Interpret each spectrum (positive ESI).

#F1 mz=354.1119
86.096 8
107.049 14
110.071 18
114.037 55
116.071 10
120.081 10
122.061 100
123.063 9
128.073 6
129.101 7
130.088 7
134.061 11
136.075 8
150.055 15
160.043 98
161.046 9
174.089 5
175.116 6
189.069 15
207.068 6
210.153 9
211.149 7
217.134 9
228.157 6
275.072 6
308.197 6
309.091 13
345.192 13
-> Ion formula probably C15H20N3O5S+. (p = 0.54). tR 3.4 min.
Annotated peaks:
- 86.096 C5H12N+
- 107.049 C7H7O+
- 110.071 C5H8N3+
- 114.037 C5H8NS+
- 116.071 C5H10NO2+
- 120.081 C8H10N+
- 122.061 C7H8NO+
- 134.061 C8H8NO+
- 136.075 C8H10NO+
- 150.055 C8H8NO2+
- 160.043 C6H10NO2S+ (loss of C9H10N2O3)
- 174.089 C6H12N3O3+ (loss of C9H8O2S)
- 217.134 C13H17N2O+ (loss of C2H3NO4S)
- 309.091 C14H17N2O4S+ (loss of CH3NO)

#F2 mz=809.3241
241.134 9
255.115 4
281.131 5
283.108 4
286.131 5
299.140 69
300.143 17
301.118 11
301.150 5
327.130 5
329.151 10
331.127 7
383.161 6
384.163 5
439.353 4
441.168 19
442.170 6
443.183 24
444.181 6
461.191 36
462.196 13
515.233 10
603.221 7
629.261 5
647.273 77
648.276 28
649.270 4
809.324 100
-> Ion formula probably C40H49N4O14+. (p = 0.58). tR 5.4 min.
Annotated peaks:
- 241.134 C15H17N2O+
- 283.108 C16H15N2O3+
- 299.140 C17H19N2O3+
- 301.118 C16H17N2O4+
- 301.150 C11H25O9+
- 329.151 C18H21N2O4+
- 383.161 C21H23N2O5+
- 384.163 C13H26N3O10+
- 441.168 C11H29N4O14+
- 443.183 C23H27N2O7+
- 444.181 C27H26NO5+
- 461.191 C20H31NO11+•
- 603.221 C29H35N2O12+
- 647.273 C34H39N4O9+ (loss of C6H10O5)
- 809.324 C40H49N4O14+ precursor

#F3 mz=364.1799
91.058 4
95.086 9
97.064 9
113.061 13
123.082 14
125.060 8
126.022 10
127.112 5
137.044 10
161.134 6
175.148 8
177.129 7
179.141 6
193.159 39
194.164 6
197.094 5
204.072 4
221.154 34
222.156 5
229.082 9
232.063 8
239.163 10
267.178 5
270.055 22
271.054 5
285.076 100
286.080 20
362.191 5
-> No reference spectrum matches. No formula scored well. By mass alone: 125.060 C7H9O2+, 95.086 C7H11+. tR 4.0 min.

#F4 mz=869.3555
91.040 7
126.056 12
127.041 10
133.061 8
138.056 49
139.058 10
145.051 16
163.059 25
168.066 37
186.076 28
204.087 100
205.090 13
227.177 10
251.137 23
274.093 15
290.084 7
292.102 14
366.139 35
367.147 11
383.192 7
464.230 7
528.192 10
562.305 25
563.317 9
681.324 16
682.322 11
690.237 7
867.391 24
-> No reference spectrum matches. No formula scored well. By mass alone: 168.066 C8H10NO3+, 145.051 C7H5N4+, 138.056 C7H8NO2+. tR 3.1 min.

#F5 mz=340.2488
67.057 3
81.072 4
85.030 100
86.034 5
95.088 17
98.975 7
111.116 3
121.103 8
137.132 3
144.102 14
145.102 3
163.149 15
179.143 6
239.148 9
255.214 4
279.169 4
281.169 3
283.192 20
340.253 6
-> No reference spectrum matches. No formula scored well. By mass alone: 163.149 C12H19+, 144.102 C7H14NO2+. tR 5.4 min.

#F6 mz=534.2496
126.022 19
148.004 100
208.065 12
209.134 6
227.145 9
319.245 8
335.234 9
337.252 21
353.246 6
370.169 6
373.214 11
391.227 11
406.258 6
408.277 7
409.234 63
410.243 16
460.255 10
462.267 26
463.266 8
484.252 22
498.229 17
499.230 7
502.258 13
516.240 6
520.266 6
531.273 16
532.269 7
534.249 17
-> Ion C26H41NNaO7S+, likely [M+Na]+ of C26H41NO7S; structure open. Class: Steroids and steroid derivatives. (p = 0.89). tR 4.5 min.
Candidates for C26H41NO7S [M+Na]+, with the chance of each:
- CC(CCC(=O)NCCS(=O)(=O)O)C1CCC2C3C(=O)CC4CC(O)CCC4(C)C3CC(=O)C12C (in silico): 10%
- other: 90%
Annotated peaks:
- 126.022 C2H8NO3S+
- 208.065 C7H14NO4S+
- 209.134 C11H22NaS+
- 227.145 C11H24NaOS+
- 319.245 C19H36NaS+
- 335.234 C22H32NaO+ (loss of C4H9NO6S)
- 353.246 C22H34NaO2+ (loss of C4H7NO5S)
- 370.169 C18H28NO5S+ (loss of C8H13NaO2)
- 406.258 C21H37NNaO5+ (loss of C5H4O2S)
- 410.243 C24H35NaO4+•
- 516.240 C26H39NNaO6S+ (loss of H2O)
- 534.249 C26H41NNaO7S+ precursor

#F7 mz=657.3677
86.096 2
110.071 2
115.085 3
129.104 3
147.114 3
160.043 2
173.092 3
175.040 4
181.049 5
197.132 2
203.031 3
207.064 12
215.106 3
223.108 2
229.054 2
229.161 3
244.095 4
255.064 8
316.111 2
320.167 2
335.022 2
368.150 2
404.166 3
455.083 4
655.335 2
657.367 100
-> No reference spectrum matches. No formula scored well. By mass alone: 173.092 C7H13N2O3+, 110.071 C5H8N3+. tR 4.0 min.

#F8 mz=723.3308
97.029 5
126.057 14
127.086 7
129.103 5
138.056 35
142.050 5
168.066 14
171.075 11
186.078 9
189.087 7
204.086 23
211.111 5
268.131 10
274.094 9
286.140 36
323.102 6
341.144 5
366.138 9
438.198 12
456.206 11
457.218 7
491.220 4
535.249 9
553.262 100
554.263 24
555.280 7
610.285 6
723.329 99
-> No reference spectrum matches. No formula scored well. By mass alone: 168.066 C8H10NO3+, 129.103 C6H13N2O+, 97.029 C5H5O2+. tR 3.0 min.

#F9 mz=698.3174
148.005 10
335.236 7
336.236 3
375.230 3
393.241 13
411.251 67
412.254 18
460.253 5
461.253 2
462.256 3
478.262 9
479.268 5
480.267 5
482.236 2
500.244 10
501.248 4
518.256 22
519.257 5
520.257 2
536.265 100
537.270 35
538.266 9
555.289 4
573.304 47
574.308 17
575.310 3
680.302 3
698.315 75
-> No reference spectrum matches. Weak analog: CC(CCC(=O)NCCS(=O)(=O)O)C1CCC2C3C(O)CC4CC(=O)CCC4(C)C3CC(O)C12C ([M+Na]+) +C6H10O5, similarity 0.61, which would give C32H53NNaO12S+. No formula scored well. Precursor loses C6H10O5 to 536.265, C6H12O6 to 518.256. tR 4.6 min.

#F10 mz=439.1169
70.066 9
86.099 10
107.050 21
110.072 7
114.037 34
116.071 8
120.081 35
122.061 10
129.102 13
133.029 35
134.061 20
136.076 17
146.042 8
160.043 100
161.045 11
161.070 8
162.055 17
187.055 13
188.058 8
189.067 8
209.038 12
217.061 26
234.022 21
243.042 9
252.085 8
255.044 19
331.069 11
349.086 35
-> Ion formula probably C19H23N2O8S+. (p = 0.69). tR 3.5 min.
Annotated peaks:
- 70.066 C4H8N+
- 107.050 C7H7O+
- 114.037 C5H8NS+
- 116.071 C5H10NO2+
- 120.081 C8H10N+
- 122.061 C7H8NO+
- 129.102 C6H13N2O+
- 133.029 C8H5O2+
- 134.061 C8H8NO+
- 136.076 C8H10NO+
- 160.043 C6H10NO2S+
- 162.055 C9H8NO2+
- 189.067 C10H9N2O2+
- 217.061 C11H9N2O3+
- 234.022 C11H8NO3S+
- 252.085 C16H14NS+ (loss of C3H9NO8)
- 331.069 C16H13NO7+•
- 349.086 C16H17N2O5S+ (loss of C3H6O3)

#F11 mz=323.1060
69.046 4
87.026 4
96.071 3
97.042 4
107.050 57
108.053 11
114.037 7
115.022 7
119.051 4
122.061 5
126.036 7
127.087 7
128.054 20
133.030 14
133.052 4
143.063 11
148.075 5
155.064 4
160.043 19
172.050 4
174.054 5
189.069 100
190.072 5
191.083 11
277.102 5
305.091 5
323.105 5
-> Ion C15H19N2O4S+, likely [M+H]+ of C15H18N2O4S; structure open. tR 1.5 min.

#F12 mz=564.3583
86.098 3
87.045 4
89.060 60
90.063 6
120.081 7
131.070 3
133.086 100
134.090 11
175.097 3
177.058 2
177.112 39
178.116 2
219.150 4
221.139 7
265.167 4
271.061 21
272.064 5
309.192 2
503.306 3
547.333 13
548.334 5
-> Likely dodecaethylene glycol, OCCOCCOCCOCCOCCOCCOCCOCCOCCOCCOCCOCCO (C24H50O13, [M+NH4]+). Class: Organooxygen compounds. (p = 0.71). tR 3.8 min.
Candidates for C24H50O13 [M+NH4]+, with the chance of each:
- dodecaethylene glycol, OCCOCCOCCOCCOCCOCCOCCOCCOCCOCCOCCOCCO: 71%
- other: 29%
Annotated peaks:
- 89.060 C4H9O2+ (*CCOCCO)
- 133.086 C6H13O3+ (*CCOCCOCCO)
- 177.112 C8H17O4+ (*CCOCCOCCOCCO)
- 221.139 C10H21O5+ (*CCOCCOCCOCCOCCO)
- 547.333 C24H51O13+ (loss of NH3)

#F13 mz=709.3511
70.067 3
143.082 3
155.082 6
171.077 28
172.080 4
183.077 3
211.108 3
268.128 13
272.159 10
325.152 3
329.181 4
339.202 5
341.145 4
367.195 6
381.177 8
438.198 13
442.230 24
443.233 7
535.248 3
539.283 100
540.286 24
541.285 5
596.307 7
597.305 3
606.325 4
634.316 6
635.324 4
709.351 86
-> Ion formula probably C31H49N8O11+. (p = 0.67). tR 3.2 min.
Annotated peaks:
- 155.082 C7H11N2O2+
- 171.077 C7H11N2O3+
- 268.128 C10H16N6O3+•
- 367.195 C12H27N6O7+
- 539.283 C24H39N6O8+ (loss of C7H10N2O3)
- 606.325 C28H44N7O8+ (loss of C3H5NO3)
- 709.351 C31H49N8O11+ precursor

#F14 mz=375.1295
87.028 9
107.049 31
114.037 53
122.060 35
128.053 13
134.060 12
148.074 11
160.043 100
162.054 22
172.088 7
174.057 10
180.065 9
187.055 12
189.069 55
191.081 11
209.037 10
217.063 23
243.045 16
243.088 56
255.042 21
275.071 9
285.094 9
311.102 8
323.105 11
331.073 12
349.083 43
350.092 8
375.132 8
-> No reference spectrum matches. No formula scored well. Precursor loses C5H8O4 to 243.088. By mass alone: 134.060 C8H8NO+, 122.060 C7H8NO+, 107.049 C7H7O+. tR 3.6 min.

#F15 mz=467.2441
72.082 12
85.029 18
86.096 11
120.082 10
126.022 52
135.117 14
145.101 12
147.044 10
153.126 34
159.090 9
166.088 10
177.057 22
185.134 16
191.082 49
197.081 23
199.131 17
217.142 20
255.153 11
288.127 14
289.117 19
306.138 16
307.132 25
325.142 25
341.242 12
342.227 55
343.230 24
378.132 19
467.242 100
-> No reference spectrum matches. No formula scored well. By mass alone: 145.101 C11H13+, 135.117 C10H15+, 86.096 C5H12N+. tR 3.8 min.

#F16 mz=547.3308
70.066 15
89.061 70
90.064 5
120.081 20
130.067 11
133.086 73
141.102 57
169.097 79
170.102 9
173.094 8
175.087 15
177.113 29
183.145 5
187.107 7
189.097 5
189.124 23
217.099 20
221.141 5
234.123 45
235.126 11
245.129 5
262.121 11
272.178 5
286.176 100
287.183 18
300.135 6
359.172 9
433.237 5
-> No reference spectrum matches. No formula scored well. By mass alone: 141.102 C7H13N2O+, 133.086 C6H13O3+, 120.081 C8H10N+. tR 3.8 min.

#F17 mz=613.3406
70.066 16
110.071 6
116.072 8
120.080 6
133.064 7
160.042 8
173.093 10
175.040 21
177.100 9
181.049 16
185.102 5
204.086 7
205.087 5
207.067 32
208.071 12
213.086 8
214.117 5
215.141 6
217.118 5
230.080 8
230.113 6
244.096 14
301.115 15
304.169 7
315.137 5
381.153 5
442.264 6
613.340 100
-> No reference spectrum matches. No formula scored well. By mass alone: 110.071 C5H8N3+, 70.066 C4H8N+. tR 3.9 min.

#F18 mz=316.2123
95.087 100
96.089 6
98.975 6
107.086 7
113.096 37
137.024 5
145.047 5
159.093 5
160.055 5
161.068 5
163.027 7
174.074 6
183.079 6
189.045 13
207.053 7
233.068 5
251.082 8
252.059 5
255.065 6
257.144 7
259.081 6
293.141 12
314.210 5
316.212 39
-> Ion formula probably C16H30NO5+. (p = 0.76). tR 3.9 min.
Annotated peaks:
- 95.087 C7H11+
- 107.086 C8H11+
- 113.096 C7H13O+
- 137.024 C7H5O3+ (loss of C9H25NO2)

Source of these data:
Source: Acinonyx jubatus
Acquired on: maXis
Study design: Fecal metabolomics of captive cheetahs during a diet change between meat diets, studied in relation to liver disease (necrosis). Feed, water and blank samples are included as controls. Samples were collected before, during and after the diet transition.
This injection: health: healthy; treatment: original diet (Special Beef); method: C18 positive ESI maXis; material: feces
Data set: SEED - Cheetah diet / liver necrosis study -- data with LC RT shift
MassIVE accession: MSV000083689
